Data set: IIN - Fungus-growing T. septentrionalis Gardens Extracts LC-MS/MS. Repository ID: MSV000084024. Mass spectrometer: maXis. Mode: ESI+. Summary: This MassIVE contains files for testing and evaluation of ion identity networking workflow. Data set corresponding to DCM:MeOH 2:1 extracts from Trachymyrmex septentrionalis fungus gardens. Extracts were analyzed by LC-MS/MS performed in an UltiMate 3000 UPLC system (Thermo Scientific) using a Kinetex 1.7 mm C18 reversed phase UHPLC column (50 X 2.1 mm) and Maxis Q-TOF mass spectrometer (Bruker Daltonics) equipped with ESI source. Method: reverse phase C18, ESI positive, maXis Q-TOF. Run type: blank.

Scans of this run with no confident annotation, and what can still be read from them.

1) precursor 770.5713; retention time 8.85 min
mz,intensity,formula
95.085,5,C7H11+
109.103,11,
125.039,6,
133.059,5,
184.072,100,C5H15NO4P+
185.076,10,
193.832,6,
195.000,5,
209.127,4,
237.184,4,C15H25O2+
431.387,4,C29H51O2+
462.911,4,
587.047,4,
614.880,5,
Best ion formula, uncertain: C43H81NO8P+.

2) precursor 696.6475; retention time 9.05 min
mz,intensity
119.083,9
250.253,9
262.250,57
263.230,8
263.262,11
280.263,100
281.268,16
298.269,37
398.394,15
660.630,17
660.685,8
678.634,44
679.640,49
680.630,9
Tentatively the lipid Cer 43:1;O4 (C43H85NO5, [M+H]+).

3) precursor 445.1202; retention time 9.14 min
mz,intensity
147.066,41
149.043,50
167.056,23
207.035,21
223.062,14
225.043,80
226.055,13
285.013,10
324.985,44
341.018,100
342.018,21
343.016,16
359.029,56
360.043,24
Likely siloxane background ion. A better scan would help confirm this.

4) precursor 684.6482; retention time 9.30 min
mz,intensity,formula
252.263,6,
264.271,34,
265.254,17,C18H33O+
270.278,15,C17H36NO+
282.280,100,C18H36NO+
283.281,16,
300.293,45,
301.293,7,
384.389,9,
648.638,19,
666.579,11,
666.644,21,C42H84NO4+ (loss of H2O)
667.656,16,
668.682,6,
Probably Cer 42:0;O4, C42H85NO5, as [M+H]+. A better scan would help confirm this.

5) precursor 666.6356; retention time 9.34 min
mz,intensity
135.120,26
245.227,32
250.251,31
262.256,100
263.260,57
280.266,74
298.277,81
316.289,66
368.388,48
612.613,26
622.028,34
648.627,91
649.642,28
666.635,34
The ion is C42H84NO4+. A better scan would help confirm this.

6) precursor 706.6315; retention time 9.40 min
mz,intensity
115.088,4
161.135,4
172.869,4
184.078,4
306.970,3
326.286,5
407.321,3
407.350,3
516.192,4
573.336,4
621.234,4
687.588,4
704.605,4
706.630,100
The ion is C42H85NNaO5+. Another ion of the same compound would help confirm this.

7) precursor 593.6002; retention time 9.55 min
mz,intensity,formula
169.103,4,
299.294,4,C19H39O2+
309.328,13,C20H41N2+
310.310,100,C20H40NO+
311.230,4,
311.256,5,
311.315,34,
327.343,22,
328.345,3,
340.993,4,
423.152,4,
424.142,4,
547.340,3,
591.474,3,
Best ion formula, uncertain: C38H77N2O2+. A better scan would help confirm this.
Possible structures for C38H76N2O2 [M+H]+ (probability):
- CCCCCCCCCCCCCCCCCC(=O)NCCNC(=O)CCCCCCCCCCCCCCCCC, p=0.29
- CC(C)CCCCCCCCCCCCCCC(=O)NCCNC(=O)CCCCCCCCCCCCCCC(C)C, p=0.06
- other, p=0.65

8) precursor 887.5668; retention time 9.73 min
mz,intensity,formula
255.214,14,
264.912,15,
521.883,13,
536.976,14,
591.264,26,C35H35N4O5+
608.283,20,
609.267,100,C35H37N4O6+
610.262,41,
610.297,32,
611.274,26,
750.732,12,
806.023,12,
885.652,12,
887.578,82,C55H75N4O6+ precursor
Best ion formula, uncertain: C55H75N4O6+.
Possible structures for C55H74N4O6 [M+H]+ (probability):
- Bacteriochlorophyll B, CC=C1c2cc3[nH]c4c(c3C)C(=O)C(C(=O)OC)c4c3nc(cc4[nH]c(cc(n2)C1C)c(C(C)=O)c4C)C(C)C3CCC(=O)OCC=C(C)CCCC(C)CCCC(C)CCCC(C)C, p=0.19
- other, p=0.81

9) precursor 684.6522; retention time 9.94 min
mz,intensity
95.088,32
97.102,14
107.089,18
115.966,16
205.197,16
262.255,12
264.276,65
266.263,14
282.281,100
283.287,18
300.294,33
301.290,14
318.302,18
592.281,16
Best ion formula, uncertain: C42H86NO5+. Much of the strong signal is not assigned to this ion.

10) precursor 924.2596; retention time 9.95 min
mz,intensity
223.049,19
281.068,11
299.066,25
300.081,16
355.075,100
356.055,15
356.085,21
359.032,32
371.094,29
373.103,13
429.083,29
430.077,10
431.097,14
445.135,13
Likely siloxane background ion. A better scan would help confirm this.

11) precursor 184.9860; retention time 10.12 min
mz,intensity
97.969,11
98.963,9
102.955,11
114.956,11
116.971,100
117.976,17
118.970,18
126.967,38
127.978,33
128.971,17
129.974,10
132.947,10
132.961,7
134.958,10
Likely inorganic or metal-containing ion.

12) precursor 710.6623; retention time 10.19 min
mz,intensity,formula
183.179,12,
193.197,12,C14H25+
245.232,27,
250.258,21,
262.253,46,C18H32N+
263.237,26,C18H31O+
280.264,100,C18H34NO+
281.272,25,
298.276,41,C18H36NO2+
433.309,23,
622.033,13,
674.646,26,C44H84NO3+ (loss of 2 H2O)
692.655,62,C44H86NO4+ (loss of H2O)
693.662,27,
Tentatively the lipid Cer 44:1;O4 (C44H87NO5, [M+H]+).

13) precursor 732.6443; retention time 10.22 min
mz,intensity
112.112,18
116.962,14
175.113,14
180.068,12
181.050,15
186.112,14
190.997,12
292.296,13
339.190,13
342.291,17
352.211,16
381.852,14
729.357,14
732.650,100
The ion is C44H87NNaO5+. Another ion of the same compound would help confirm this.

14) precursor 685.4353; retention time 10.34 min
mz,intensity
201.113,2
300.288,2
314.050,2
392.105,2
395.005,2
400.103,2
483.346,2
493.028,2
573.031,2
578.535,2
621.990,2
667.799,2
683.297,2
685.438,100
The ion is C42H63NaO4P+. Another ion of the same compound would help confirm this.

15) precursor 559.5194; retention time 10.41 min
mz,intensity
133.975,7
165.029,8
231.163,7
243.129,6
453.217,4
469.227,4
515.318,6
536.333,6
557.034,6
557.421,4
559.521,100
Best ion formula, uncertain: C34H68N2NaO2+. Another ion of the same compound would help confirm this.

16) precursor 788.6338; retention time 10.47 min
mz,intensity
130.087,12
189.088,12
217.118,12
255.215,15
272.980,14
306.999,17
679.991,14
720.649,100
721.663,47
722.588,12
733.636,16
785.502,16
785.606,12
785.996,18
Fragments with one fitting formula: 130.087 C6H12NO2+. No formula scored well. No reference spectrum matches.

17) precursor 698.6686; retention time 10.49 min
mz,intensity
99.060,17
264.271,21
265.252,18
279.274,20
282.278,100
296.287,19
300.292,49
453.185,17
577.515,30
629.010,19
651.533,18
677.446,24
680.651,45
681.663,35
Tentatively the lipid Cer 43:0;O4 (C43H87NO5, [M+H]+).

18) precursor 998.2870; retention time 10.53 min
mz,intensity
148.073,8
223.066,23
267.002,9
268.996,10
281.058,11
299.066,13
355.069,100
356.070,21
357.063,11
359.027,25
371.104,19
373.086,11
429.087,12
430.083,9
Likely siloxane background ion. A better scan would help confirm this.

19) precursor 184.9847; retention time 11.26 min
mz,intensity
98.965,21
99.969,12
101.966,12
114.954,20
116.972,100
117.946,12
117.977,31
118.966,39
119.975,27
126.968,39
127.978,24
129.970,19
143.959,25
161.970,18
Likely inorganic or metal-containing ion. A better scan would help confirm this.

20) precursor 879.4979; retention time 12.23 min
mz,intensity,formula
158.959,11,
226.953,23,
265.014,12,
283.019,28,
286.990,100,
287.993,20,
304.980,11,
305.008,12,
325.220,9,C15H33O7+
337.278,10,
437.198,16,
577.508,12,
876.729,11,
879.493,94,C45H77NaO13P+ precursor
Probably PI 36:5, C45H77O13P, as [M+Na]+.

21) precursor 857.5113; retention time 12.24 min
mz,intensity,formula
95.087,4,
158.968,7,
200.957,4,
226.954,7,
252.873,4,
283.019,100,C6H13NaO9P+
286.999,6,
326.897,4,
516.797,4,
575.495,18,
576.508,4,
618.752,4,
855.503,6,
857.516,13,C43H79NaO13P+ precursor
Probably PI 34:2, C43H79O13P, as [M+Na]+.

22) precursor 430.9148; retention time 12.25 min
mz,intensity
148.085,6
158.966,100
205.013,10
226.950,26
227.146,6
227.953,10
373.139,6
Reads as salt cluster ion (C6O6F9Na4+).

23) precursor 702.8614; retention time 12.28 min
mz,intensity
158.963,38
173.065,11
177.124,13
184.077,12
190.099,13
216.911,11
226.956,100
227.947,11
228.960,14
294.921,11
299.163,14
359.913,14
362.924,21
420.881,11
Reads as salt cluster ion (C7H14O21P2Na9+). A better scan would help confirm this.

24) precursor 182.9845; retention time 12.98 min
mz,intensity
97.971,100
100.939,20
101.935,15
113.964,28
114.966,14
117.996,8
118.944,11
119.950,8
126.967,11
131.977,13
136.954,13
Likely inorganic or metal-containing ion.

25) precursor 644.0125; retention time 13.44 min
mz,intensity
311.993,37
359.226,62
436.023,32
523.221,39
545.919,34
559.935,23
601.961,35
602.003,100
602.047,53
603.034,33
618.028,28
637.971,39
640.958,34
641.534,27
Neutral losses: C2H2O to 602.003. No formula scored well. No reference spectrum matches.
